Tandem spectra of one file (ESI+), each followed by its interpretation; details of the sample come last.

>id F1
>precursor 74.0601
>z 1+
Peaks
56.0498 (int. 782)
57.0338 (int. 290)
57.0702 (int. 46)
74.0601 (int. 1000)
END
Tentatively Aminoacetone, CC(=O)CN (C3H7NO, [M+H]+). Estimated probability 0.52. Retention time: 0.5 min.
Fragment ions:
m/z 56.0498 C3H6N+
m/z 57.0338 C3H5O+
m/z 74.0601 precursor
Ranked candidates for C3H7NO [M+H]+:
Aminoacetone, CC(=O)CN, p=0.52
none of these, p=0.48

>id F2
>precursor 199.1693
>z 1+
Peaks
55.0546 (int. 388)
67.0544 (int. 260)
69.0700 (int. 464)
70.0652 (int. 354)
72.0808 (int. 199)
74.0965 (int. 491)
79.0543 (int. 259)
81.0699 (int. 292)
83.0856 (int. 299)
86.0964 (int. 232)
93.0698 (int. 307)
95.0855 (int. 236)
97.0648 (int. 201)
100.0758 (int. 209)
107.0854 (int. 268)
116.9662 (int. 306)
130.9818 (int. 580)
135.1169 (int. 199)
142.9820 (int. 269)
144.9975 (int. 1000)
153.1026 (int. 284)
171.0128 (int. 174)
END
By mass alone: 97.0648 C6H9O+, 95.0855 C7H11+, 83.0856 C6H11+, 81.0699 C6H9+, 69.0700 C5H9+, 67.0544 C5H7+, 55.0546 C4H7+. Retention time: 0.4 min.

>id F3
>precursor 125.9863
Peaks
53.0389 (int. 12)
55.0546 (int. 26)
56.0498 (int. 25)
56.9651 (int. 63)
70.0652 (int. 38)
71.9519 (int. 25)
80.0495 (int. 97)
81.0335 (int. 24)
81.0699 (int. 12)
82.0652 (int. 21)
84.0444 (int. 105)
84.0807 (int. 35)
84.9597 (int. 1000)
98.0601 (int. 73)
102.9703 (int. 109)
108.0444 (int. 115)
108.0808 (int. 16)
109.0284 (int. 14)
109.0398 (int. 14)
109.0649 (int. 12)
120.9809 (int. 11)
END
Reads as calcium adduct ion (CaC3H4NO2+). Estimated probability 0.65. Retention time: 0.4 min.

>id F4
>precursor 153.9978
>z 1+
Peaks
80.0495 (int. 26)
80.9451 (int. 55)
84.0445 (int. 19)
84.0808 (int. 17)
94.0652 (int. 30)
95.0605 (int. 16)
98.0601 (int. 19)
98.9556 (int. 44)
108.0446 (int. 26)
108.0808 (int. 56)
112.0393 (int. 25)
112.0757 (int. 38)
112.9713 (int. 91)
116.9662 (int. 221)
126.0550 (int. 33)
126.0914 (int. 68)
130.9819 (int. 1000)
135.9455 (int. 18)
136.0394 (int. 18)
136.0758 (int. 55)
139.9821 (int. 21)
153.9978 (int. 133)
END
Likely inorganic or metal-containing ion. Estimated probability 0.80. Retention time: 0.4 min.

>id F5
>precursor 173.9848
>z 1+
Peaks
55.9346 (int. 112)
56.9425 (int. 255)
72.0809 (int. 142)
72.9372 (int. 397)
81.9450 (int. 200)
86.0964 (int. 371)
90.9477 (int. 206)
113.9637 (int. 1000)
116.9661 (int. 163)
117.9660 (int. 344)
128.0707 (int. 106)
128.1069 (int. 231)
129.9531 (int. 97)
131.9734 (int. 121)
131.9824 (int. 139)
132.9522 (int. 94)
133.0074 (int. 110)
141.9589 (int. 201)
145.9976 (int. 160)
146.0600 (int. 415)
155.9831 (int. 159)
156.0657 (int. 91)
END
Likely inorganic or metal-containing ion. Estimated probability 0.80. Retention time: 0.5 min.

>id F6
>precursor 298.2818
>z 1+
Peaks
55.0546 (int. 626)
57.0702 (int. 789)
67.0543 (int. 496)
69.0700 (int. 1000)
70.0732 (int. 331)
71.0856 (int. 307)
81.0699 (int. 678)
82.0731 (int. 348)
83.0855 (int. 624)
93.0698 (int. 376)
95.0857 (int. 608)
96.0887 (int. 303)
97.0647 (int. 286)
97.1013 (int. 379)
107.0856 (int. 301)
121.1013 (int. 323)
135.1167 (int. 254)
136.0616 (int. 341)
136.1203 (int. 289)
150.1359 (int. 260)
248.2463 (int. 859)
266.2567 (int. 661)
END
Neutral losses: CH4O to 266.2567. By mass alone: 97.1013 C7H13+, 97.0647 C6H9O+, 95.0857 C7H11+, 93.0698 C7H9+, 83.0855 C6H11+, 81.0699 C6H9+, 71.0856 C5H11+, 69.0700 C5H9+, 67.0543 C5H7+, 57.0702 C4H9+, 55.0546 C4H7+. Retention time: 0.4 min.

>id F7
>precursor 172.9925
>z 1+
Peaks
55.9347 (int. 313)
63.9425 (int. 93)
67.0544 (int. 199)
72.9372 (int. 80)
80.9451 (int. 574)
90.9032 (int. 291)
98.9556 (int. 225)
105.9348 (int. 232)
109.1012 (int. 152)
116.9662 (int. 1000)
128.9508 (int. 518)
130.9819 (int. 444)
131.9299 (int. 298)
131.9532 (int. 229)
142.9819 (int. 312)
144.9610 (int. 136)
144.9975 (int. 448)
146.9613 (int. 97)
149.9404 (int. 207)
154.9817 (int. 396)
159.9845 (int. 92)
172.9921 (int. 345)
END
Likely inorganic or metal-containing ion. Estimated probability 0.80. Retention time: 0.5 min.

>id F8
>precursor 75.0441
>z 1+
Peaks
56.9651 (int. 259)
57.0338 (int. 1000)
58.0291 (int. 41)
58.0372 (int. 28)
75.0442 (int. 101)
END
Ion C3H7O2+, likely [M+H]+ of C3H6O2; structure open. Estimated probability 0.98. Retention time: 0.5 min.
Fragment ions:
m/z 57.0338 C3H5O+
m/z 75.0442 precursor
Ranked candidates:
propionate, CCC(=O)O as [M+H]+, p=0.21
Reuterin, O=CCCO as [M+H]+, p=0.13
Hydroxyacetone, CC(=O)CO as [M+H]+, p=0.11
Glycerol, OCC(O)CO as [M+H-H2O]+, p=0.05
none of these, p=0.50

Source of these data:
MS platform: Q Exactive
Method: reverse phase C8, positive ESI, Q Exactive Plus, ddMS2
Run type: blank
Data set: Mice GIMap Large-Intestine Positive
